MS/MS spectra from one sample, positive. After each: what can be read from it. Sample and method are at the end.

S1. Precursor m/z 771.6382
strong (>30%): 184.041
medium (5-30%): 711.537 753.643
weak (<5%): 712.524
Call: Best ion formula, uncertain: C44H88N2O6P+. A better scan would help confirm this. RT 1296 s.

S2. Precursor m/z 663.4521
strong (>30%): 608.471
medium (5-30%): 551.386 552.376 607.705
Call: Composition C42H64O4P+; not identified further. A better scan would help confirm this. Some main peaks are unassigned, so the spectrum may be mixed. RT 1271 s.

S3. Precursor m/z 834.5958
strong (>30%): 146.982 [C2H5NaO4P+] 651.532 775.524 [C43H77NaO8P+ loss of C3H9N] 834.599 [precursor]
medium (5-30%): 629.550
Call: Best ion formula, uncertain: C46H86NNaO8P+. Likely class: Glycerophospholipids. (p = 0.59). RT 1287 s.

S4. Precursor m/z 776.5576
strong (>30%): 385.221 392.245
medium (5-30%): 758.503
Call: Composition C45H79NO7P+; not identified further. A better scan would help confirm this. RT 1300 s.

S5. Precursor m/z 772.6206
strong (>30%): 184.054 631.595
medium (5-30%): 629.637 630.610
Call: Best ion formula, uncertain: C44H87NO7P+. A better scan would help confirm this. RT 1304 s.

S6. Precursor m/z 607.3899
strong (>30%): 495.266 [C30H40O4P+]
medium (5-30%): 439.203 [C26H32O4P+] 551.329 [C34H48O4P+ loss of C4H8]
Call: Likely formula C38H55O4P ([M+H]+, ion C38H56O4P+). (p = 0.88). RT 1275 s.
Candidates for C38H55O4P [M+H]+, with the chance of each: CC(C)(C)c1ccc(OP(=O)(Oc2ccc(C(C)(C)C)cc2C(C)(C)C)Oc2ccc(C(C)(C)C)cc2C(C)(C)C)cc1 (in silico) (0.16); (2-tert-butylphenyl) bis(2,4-ditert-butylphenyl) phosphate, CC(C)(C)c1ccc(OP(=O)(Oc2ccccc2C(C)(C)C)Oc2ccc(C(C)(C)C)cc2C(C)(C)C)c(C(C)(C)C)c1 (0.04); none of these (0.80)

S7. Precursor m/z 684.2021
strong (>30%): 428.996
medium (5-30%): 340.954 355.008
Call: Likely siloxane background ion. A better scan would help confirm this. (p = 0.93). RT 1307 s.

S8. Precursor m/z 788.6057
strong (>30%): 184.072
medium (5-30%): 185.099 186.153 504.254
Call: Composition C44H85NO8P+; not identified further. The selected precursor is its M+2 isotope peak. RT 1282 s.

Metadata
Species: Homo sapiens
Acquired on: LTQ Velos ETD
Study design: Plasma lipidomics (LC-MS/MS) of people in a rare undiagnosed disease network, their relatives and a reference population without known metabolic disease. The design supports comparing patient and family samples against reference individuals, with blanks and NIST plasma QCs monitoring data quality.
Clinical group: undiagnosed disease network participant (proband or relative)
Method: LC-MS/MS lipidomics positive mode
Material: blood plasma
Project: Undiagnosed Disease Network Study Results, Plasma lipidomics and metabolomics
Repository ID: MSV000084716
